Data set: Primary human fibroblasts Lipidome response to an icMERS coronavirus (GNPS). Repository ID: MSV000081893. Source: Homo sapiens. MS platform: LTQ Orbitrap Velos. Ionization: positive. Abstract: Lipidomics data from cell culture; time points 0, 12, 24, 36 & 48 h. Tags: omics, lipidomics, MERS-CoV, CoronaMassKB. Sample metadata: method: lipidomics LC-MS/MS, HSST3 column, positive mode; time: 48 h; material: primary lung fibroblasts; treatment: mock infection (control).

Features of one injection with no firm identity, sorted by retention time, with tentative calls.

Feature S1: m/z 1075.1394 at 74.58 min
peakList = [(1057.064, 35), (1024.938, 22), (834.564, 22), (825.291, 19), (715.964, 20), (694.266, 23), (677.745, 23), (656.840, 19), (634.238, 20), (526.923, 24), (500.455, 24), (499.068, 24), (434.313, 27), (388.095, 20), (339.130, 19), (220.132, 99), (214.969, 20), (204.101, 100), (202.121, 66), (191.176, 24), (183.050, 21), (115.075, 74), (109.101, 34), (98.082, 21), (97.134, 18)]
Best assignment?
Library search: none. No confident formula. Small ions: 115.075 C6H11O2+, 109.101 C8H13+.

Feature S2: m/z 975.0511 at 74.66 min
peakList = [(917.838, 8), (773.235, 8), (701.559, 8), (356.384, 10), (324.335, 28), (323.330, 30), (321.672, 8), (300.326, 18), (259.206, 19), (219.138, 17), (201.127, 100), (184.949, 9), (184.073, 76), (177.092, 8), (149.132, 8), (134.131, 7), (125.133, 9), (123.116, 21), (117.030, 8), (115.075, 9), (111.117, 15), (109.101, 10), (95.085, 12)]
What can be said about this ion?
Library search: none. No confident formula. Small ions: 149.132 C11H17+, 125.133 C9H17+, 123.116 C9H15+, 111.117 C8H15+, 109.101 C8H13+, 95.085 C7H11+.

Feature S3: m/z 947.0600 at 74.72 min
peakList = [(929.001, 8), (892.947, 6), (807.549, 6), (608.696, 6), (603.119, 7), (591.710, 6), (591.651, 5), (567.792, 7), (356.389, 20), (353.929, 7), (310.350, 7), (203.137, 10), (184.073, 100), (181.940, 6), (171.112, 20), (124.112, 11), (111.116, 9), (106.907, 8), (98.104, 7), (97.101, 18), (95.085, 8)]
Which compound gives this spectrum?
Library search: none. No confident formula. Small ions: 124.112 C8H14N+, 111.116 C8H15+, 97.101 C7H13+, 95.085 C7H11+.

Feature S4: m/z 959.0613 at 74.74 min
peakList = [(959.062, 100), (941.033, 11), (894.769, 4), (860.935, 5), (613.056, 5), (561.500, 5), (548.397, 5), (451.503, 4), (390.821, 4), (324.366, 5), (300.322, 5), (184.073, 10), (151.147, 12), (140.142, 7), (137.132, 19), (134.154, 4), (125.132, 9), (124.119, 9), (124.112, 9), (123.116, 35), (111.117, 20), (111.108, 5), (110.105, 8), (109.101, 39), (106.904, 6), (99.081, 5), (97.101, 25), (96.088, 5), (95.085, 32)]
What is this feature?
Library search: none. No confident formula. Small ions: 151.147 C11H19+, 140.142 C9H18N+, 137.132 C10H17+, 125.132 C9H17+, 124.112 C8H14N+, 123.116 C9H15+, 111.117 C8H15+, 109.101 C8H13+, 99.081 C6H11O+, 97.101 C7H13+, 95.085 C7H11+.

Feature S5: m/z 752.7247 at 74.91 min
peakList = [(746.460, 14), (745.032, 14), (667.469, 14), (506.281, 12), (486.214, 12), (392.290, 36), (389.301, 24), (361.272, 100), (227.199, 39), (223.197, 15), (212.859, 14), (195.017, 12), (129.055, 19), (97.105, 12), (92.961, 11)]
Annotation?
Composition C51H94NO2+; not identified further. This scan alone may not settle the call.

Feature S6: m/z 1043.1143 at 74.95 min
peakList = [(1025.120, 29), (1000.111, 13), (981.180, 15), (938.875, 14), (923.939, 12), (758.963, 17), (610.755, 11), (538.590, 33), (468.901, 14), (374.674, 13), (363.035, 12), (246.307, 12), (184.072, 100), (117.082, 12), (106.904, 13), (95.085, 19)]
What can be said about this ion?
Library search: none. No confident formula. Mass differences fit HNCO to 1000.111. Small ions: 95.085 C7H11+.

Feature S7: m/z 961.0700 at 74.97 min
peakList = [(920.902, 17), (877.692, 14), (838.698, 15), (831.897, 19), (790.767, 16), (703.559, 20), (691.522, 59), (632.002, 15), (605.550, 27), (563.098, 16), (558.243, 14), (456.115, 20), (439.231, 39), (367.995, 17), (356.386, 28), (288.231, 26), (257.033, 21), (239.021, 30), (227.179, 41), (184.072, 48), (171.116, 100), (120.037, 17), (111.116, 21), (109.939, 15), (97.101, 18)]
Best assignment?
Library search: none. No confident formula. Small ions: 171.116 C13H15+, 111.116 C8H15+, 97.101 C7H13+.

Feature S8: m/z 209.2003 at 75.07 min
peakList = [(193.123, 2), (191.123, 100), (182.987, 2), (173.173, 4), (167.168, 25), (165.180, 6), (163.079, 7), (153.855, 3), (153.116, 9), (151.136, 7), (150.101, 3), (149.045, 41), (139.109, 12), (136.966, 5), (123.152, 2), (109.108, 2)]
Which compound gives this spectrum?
Composition C13H25N2+; not identified further. This scan alone may not settle the call. Some main peaks are unassigned, so the spectrum may be mixed.

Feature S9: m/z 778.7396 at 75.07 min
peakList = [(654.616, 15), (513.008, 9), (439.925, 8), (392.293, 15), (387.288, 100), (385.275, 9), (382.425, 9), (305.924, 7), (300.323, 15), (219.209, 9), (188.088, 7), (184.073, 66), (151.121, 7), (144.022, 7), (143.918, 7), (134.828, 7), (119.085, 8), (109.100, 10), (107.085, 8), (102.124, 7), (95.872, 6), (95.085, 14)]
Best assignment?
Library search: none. No confident formula. Small ions: 119.085 C9H11+, 109.100 C8H13+, 107.085 C8H11+, 95.085 C7H11+.

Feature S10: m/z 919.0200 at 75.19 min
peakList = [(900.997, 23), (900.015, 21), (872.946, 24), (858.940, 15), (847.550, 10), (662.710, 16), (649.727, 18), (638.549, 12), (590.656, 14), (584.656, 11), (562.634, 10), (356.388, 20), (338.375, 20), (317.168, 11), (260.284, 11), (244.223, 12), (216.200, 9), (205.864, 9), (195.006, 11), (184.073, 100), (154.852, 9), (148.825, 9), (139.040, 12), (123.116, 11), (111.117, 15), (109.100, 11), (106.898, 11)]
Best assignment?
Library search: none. No confident formula. Small ions: 123.116 C9H15+, 111.117 C8H15+, 109.100 C8H13+.

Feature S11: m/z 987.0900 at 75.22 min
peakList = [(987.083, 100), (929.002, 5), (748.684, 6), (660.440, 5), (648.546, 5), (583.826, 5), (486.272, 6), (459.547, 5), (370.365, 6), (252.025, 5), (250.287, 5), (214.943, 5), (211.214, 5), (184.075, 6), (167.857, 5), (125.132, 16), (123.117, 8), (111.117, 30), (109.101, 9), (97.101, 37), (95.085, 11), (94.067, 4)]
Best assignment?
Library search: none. No confident formula. Small ions: 125.132 C9H17+, 123.117 C9H15+, 111.117 C8H15+, 109.101 C8H13+, 97.101 C7H13+, 95.085 C7H11+.

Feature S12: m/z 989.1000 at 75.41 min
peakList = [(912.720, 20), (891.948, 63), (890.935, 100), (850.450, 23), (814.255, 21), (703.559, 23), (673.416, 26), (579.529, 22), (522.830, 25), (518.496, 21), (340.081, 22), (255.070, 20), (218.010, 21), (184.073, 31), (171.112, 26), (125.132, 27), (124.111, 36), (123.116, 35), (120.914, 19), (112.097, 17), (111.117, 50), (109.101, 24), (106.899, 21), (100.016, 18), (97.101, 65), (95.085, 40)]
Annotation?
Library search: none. No confident formula. Small ions: 125.132 C9H17+, 124.111 C8H14N+, 123.116 C9H15+, 111.117 C8H15+, 109.101 C8H13+, 97.101 C7H13+, 95.085 C7H11+.

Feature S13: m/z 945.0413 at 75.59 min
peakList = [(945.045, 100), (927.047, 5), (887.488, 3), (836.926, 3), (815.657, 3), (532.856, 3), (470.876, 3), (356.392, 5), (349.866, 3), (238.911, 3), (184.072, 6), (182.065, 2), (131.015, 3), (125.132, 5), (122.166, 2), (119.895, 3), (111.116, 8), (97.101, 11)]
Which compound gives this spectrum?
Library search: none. No confident formula. Small ions: 125.132 C9H17+, 111.116 C8H15+, 97.101 C7H13+.

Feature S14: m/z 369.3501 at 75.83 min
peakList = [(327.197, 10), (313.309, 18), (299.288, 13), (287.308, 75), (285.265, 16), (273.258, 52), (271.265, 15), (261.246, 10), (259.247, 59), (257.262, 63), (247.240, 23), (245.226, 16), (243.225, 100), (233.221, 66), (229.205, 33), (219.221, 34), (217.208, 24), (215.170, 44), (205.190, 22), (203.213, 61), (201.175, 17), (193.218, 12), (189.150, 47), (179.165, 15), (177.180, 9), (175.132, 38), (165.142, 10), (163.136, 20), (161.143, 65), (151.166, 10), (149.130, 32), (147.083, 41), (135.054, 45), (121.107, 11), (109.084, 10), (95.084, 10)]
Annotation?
Composition C27H45+; not identified further. This scan alone may not settle the call. Some main peaks are unassigned, so the spectrum may be mixed.

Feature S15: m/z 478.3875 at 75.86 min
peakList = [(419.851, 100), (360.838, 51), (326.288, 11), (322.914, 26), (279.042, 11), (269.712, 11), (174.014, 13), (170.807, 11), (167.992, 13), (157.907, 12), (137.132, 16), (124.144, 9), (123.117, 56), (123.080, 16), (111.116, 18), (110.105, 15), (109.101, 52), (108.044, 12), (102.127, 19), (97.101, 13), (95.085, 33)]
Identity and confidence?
Ion formula probably C29H52NO4+. This scan alone may not settle the call.

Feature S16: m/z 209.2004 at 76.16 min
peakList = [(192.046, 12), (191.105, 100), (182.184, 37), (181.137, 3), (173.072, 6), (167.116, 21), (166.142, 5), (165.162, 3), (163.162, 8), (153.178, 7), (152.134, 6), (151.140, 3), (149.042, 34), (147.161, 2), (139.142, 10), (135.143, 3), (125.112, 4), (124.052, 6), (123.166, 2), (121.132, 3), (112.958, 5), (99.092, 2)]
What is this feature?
Composition C13H25N2+; not identified further. This scan alone may not settle the call. Some main peaks are unassigned, so the spectrum may be mixed.
